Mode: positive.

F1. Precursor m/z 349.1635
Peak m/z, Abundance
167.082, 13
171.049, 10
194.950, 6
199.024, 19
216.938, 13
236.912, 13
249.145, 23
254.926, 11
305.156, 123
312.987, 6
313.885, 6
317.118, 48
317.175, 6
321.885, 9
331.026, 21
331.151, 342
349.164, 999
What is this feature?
Best ion formula, uncertain: C19H25O6+. Confidence 0.55. Retention 6.3 min.
Annotated peaks: m/z 199.024 C8H7O6+ (C11H18 lost) | m/z 331.151 C19H23O5+ (H2O lost) | m/z 349.164 C19H25O6+ (precursor)

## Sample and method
Source: Mus musculus
Mass spectrometer: 6545 Q-TOF LC/MS
Preparation in this study: BALF extracted with chloroform-methanol-water (1:3:1); LC-MS/MS on Agilent 6545 Q-TOF, Poroshell 120 SB-C18 column (2.1x100 mm, 2.7 um), positive mode.
This injection: treatment: sham (no EV treatment); latitude and longitude as deposited: 40.00 N, 83.02 W; health: ARDS model; material: bronchoalveolar lavage fluid; extract: chloroform-methanol-water (1:3:1)
Study: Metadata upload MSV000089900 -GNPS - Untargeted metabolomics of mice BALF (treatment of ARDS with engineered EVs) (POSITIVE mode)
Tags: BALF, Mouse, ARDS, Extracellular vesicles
